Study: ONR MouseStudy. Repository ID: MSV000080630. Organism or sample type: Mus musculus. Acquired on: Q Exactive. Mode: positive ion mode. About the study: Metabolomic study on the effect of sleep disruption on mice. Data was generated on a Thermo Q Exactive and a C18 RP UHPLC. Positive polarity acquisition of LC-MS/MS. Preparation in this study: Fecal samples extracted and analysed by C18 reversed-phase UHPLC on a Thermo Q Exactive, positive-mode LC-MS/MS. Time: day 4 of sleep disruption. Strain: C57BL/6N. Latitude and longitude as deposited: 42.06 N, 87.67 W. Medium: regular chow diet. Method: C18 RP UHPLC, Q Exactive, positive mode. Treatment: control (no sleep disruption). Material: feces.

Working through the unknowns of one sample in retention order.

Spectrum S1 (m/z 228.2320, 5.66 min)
55.0547 105 C4H7+
57.0704 77 C4H9+
67.0546 25 C5H7+
69.0702 144 C5H9+
70.0655 139 C4H8N+
71.0858 40 C5H11+
81.0702 29 C6H9+
83.0857 113 C6H11+
84.0809 155 C5H10N+
95.0855 26 C7H11+
97.1012 81 C7H13+
116.9517 103
117.9597 57
118.9675 40
119.9751 99
134.9622 54
141.9829 24
145.9545 41
163.9651 198
210.2218 40 C14H28N+
211.1261 44
228.2322 999 precursor
Call: Ion C14H30NO+, likely [M+H]+ of C14H29NO; structure open. Estimated probability 0.89.

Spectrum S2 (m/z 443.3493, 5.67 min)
69.0702 329 C5H9+
81.0701 553 C6H9+
83.0857 194 C6H11+
93.0700 246 C7H9+
95.0856 701 C7H11+
97.1013 152 C7H13+
107.0856 327 C8H11+
109.1012 735 C8H13+
119.0856 187 C9H11+
121.1012 410
123.1167 353 C9H15+
127.1119 220 C8H15O+
133.1011 184 C10H13+
135.1168 453 C10H15+
137.1325 200 C10H17+
147.1168 215 C11H15+
149.1326 375 C11H17+
161.1326 195 C12H17+
163.1480 159 C12H19+
165.0911 999 C10H13O2+
175.1480 171 C13H19+
177.1636 154 C13H21+
Call: Ion formula C29H47O3+; adduct and structure open. A better scan would help confirm this. Estimated probability 0.96.

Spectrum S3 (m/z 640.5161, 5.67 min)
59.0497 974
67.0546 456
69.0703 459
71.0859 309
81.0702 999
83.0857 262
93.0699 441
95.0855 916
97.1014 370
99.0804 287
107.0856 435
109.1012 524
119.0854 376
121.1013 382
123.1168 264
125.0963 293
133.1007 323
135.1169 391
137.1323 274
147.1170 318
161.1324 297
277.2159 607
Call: Formula candidates: C37H70NO7+, score 0.36. Small ions: 161.1324 C12H17+, 147.1170 C11H15+, 137.1323 C10H17+, 135.1169 C10H15+, 133.1007 C10H13+, 123.1168 C9H15+, 119.0854 C9H11+, 109.1012 C8H13+, 107.0856 C8H11+, 97.1014 C7H13+, 95.0855 C7H11+, 93.0699 C7H9+, 83.0857 C6H11+, 81.0702 C6H9+, 71.0859 C5H11+, 69.0703 C5H9+, 67.0546 C5H7+, 59.0497 C3H7O+.

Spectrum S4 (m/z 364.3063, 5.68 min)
57.0704 93 C4H9+
69.0703 14
71.0859 99 C5H11+
73.0287 300 C3H5O2+
81.0701 14
85.1011 51 C6H13+
89.0598 909
90.0634 46
95.0855 37
97.1013 13
107.0705 73 C4H11O3+
109.1012 13
123.0804 12
133.0858 123
151.0966 999 C6H15O4+
152.1002 83
179.0912 35
179.1429 49 C12H19O+
Call: [M+NH4]+ of C19H38O5; probably 2-[2-(2-dodecoxyethoxy)ethoxy]ethyl formate, CCCCCCCCCCCCOCCOCCOCCOC=O or a near isomer. Likely class: Carboxylic acids and derivatives. Estimated probability 0.70.
Candidates for C19H38O5 [M+NH4]+, with the chance of each: 70% 2-[2-(2-dodecoxyethoxy)ethoxy]ethyl formate, CCCCCCCCCCCCOCCOCCOCCOC=O; 30% not listed

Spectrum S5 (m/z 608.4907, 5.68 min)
67.0546 668 C5H7+
69.0703 383 C5H9+
71.0858 318 C5H11+
81.0701 999 C6H9+
83.0857 367 C6H11+
93.0699 533 C7H9+
95.0856 932 C7H11+
97.1012 515 C7H13+
105.0699 352 C8H9+
107.0856 493 C8H11+
109.1013 724 C8H13+
119.0857 366 C9H11+
121.1013 590
125.0957 361 C8H13O+
131.0855 341 C10H11+
133.1011 407 C10H13+
135.1168 454 C10H15+
149.1324 323 C11H17+
189.1123 332 C9H17O4+
277.2162 450 C18H29O2+
303.2313 569 C20H31O2+
459.3467 332
Call: Best ion formula, uncertain: C36H66NO6+. This ion alone may not settle the call. Estimated probability 0.51.

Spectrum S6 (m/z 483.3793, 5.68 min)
57.0704 90 C4H9+
69.0703 26 C5H9+
71.0859 77 C5H11+
73.0287 87 C3H5O2+
74.0966 26
81.0701 61 C6H9+
83.0860 20 C6H11+
85.1013 23 C6H13+
89.0598 177
93.0699 26 C7H9+
95.0856 19 C7H11+
97.1015 32 C7H13+
109.1013 59 C8H13+
123.1170 28 C9H15+
133.0857 37
147.1165 18 C11H15+
187.0365 76 C9H8NaO3+
239.1494 18
321.2770 27
453.3721 38 C29H50NaO2+
454.3758 22 C29H51NaO2+•
483.3815 999 precursor
Call: Ion C30H52NaO3+, likely [M+Na]+ of C30H52O3; structure open. A better scan would help confirm this. Estimated probability 0.81.

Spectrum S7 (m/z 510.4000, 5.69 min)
57.0704 294 C4H9+
67.0546 61 C5H7+
69.0703 98 C5H9+
71.0859 260 C5H11+
73.0288 623 C3H5O2+
81.0701 85 C6H9+
83.0856 51 C6H11+
85.1013 192 C6H13+
89.0598 999 C4H9O2+
95.0856 109 C7H11+
97.1012 68 C7H13+
109.1011 76 C8H13+
111.1171 29
133.0860 481 C6H13O3+
135.1170 27
147.1171 27
177.1125 143 C8H17O4+
283.1747 277 C12H27O7+
284.1785 26
339.2897 222
465.3771 89 C25H53O7+
510.4018 53 precursor
Call: Best ion formula, uncertain: C26H56NO8+. Estimated probability 0.58.

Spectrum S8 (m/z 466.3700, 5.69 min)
57.0704 307 C4H9+
69.0702 72 C5H9+
70.0656 32
71.0859 325 C5H11+
73.0287 636 C3H5O2+
73.0652 32
81.0700 98 C6H9+
83.0858 35
85.1014 176 C6H13+
89.0598 999
95.0860 55 C7H11+
107.0855 31
133.0859 592
151.0969 35
165.0910 38
169.0268 63
177.1129 118
195.1232 35
239.1258 33
239.1489 632 C10H23O6+
240.1515 69
421.3518 106 C23H49O6+
Call: Best ion formula, uncertain: C24H52NO7+. A better scan would help confirm this. Estimated probability 0.64.
